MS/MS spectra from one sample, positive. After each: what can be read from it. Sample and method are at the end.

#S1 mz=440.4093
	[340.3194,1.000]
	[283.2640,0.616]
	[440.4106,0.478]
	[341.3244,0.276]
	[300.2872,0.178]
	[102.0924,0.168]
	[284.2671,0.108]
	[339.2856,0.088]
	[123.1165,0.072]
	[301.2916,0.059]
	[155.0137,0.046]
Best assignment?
Tentative composition C27H54NO3+. This scan alone may not settle the call. Retention time: 463 s.

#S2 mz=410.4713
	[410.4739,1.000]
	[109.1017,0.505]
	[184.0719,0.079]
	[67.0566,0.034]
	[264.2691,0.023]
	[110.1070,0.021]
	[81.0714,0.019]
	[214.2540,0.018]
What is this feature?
Tentative composition C28H60N+. Retention time: 585 s.

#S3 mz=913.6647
	[307.2631,1.000]
	[308.2664,0.234]
	[913.6699,0.177] C50H94N2O10P+ precursor
	[133.0864,0.128]
	[309.2754,0.097]
	[165.0909,0.090] C10H13O2+
	[89.0619,0.069]
	[245.2292,0.064]
	[263.2369,0.062] C18H31O+
	[486.4293,0.056]
	[177.1137,0.048]
	[488.4464,0.035]
	[195.1256,0.030]
	[351.2865,0.026]
What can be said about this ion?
Tentative composition C50H94N2O10P+. Another ion of the same compound would help confirm this. (p = 0.55). Retention time: 593 s.

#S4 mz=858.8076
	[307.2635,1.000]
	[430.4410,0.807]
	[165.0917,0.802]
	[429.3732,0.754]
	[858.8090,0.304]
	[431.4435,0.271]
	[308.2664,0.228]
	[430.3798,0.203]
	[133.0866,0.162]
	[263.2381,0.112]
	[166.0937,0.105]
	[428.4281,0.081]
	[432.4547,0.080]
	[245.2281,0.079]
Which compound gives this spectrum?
Small ions: 133.0866 C6H13O3+. Often a marker: 133.0866 (polyethylene glycol unit); isomers are possible. Retention time: 598 s.

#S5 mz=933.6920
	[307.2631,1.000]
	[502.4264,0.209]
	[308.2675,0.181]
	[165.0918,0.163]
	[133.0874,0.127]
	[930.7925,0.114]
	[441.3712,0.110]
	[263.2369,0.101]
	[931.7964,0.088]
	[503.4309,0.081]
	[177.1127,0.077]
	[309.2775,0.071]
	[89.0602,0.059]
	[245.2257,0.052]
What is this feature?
Small ions: 165.0918 C10H13O2+, 89.0602 C4H9O2+. Retention time: 598 s.

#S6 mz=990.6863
	[307.2628,1.000]
	[308.2668,0.228]
	[133.0867,0.176]
	[990.6876,0.150] C60H98NO6P2+ precursor
	[263.2365,0.122] C18H31O+
	[177.1136,0.077]
	[89.0615,0.068]
	[245.2259,0.067] C18H29+
	[309.2738,0.064]
	[311.2949,0.055] C20H39O2+
	[239.1499,0.054]
	[195.1227,0.052]
	[560.4685,0.039]
	[283.1742,0.033]
Which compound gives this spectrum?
C60H98NO6P2+; most likely C30H47O3P as [2M+NH4]+. No structure assigned. Another ion of the same compound would help confirm this. (p = 0.75). Retention time: 604 s.

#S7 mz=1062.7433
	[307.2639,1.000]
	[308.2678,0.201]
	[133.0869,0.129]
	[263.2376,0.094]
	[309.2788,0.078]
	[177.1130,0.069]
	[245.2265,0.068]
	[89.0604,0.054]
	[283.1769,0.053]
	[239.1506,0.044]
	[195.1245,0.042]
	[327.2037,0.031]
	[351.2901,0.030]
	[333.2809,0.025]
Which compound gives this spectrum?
Small ions: 133.0869 C6H13O3+, 89.0604 C4H9O2+. Retention time: 612 s.

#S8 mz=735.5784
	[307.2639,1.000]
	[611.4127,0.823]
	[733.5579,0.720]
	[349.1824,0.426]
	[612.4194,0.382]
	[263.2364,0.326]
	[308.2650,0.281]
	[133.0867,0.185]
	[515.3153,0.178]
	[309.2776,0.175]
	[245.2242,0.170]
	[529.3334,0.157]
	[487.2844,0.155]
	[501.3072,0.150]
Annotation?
Small ions: 133.0867 C6H13O3+. Often a marker: 133.0867 (polyethylene glycol unit); isomers are possible. Retention time: 617 s.

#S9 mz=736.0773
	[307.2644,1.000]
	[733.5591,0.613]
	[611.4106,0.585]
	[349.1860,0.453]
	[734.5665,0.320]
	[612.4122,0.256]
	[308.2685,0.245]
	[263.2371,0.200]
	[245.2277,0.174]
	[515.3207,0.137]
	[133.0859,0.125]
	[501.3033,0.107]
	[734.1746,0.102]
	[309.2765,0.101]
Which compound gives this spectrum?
Unassigned. Retention time: 619 s.

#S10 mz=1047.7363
	[307.2636,1.000]
	[308.2672,0.204]
	[191.1397,0.172]
	[133.0860,0.131]
	[1045.7451,0.124]
	[309.2774,0.084] C18H38NaO2+
	[263.2360,0.079] C16H32NaO+
	[177.1117,0.059]
	[245.2278,0.054] C18H29+
	[1047.7480,0.051]
	[239.1480,0.051]
	[619.5108,0.050]
	[89.0599,0.048]
	[195.1224,0.044] C8H19O5+
Best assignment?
Tentative composition C58H104NaO14+. Another ion of the same compound would help confirm this. (p = 0.68). Retention time: 619 s.

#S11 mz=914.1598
	[307.2637,1.000]
	[914.1686,0.262] C30H43N7O18P3S+ precursor
	[308.2667,0.229]
	[133.0871,0.156] C6H13O3+
	[263.2378,0.102]
	[309.2764,0.086] C16H33N6+
	[245.2268,0.062] C18H29+
	[177.1130,0.060]
	[89.0610,0.051]
	[165.0914,0.049]
	[486.4297,0.043]
	[912.6218,0.039]
	[195.1213,0.034]
	[264.2370,0.028]
What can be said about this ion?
C30H43N7O18P3S+; most likely C30H42N7O18P3S as [M+H]+. No structure assigned. (p = 0.89). Retention time: 625 s.
Possible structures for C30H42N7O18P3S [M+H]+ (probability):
Coumaroyl-CoA, CC(C)(COP(=O)(O)OP(=O)(O)OCC1OC(n2cnc3c(N)ncnc32)C(O)C1OP(=O)(O)O)C(O)C(=O)NCCC(=O)NCCSC(=O)C=Cc1ccc(O)cc1 (0.47)
benzoylacetyl-CoA, CC(C)(COP(=O)(O)OP(=O)(O)OCC1OC(n2cnc3c(N)ncnc32)C(O)C1OP(=O)(O)O)C(O)C(=O)NCCC(=O)NCCSC(=O)CC(=O)c1ccccc1 (0.08)
none of these (0.45)

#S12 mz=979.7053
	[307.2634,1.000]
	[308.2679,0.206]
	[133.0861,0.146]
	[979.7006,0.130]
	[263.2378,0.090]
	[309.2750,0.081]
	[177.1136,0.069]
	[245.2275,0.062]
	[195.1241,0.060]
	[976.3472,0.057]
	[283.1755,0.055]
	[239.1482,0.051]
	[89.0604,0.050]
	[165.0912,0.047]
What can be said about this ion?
Small ions: 133.0861 C6H13O3+, 89.0604 C4H9O2+. Retention time: 636 s.

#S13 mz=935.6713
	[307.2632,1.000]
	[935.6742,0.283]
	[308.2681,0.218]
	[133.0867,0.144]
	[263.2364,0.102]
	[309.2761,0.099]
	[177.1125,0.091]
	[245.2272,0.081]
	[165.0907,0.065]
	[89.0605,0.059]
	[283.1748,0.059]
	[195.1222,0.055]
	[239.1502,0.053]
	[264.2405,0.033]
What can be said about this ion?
Small ions: 133.0867 C6H13O3+, 89.0605 C4H9O2+. Retention time: 649 s.

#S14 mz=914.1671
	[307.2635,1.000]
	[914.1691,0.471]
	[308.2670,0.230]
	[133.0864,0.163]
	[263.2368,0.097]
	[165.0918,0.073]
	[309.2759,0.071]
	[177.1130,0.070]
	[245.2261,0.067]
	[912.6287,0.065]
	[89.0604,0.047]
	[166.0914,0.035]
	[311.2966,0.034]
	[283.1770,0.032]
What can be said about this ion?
Small ions: 165.0918 C10H13O2+, 133.0864 C6H13O3+. Often a marker: 133.0864 (polyethylene glycol unit); isomers are possible. Retention time: 660 s.

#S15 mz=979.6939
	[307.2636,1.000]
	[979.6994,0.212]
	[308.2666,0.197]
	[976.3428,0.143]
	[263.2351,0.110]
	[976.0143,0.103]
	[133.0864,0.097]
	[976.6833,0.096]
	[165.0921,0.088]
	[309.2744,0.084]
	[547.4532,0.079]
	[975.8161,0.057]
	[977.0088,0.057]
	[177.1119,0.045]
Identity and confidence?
Small ions: 165.0921 C10H13O2+, 133.0864 C6H13O3+. Retention time: 686 s.

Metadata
Source given for the study: food metagenome
Instrument: maXis
Sample: food category: food_source_plant; setting: liquid; material: Noodle_soup_with_vegetables_Asian_style; extract: ethanol-water (9:1); method: C18 reverse phase UHPLC, ESI positive, Bruker maXis impact HD
Data set: GFOP - Food - Beverage - Data set 1
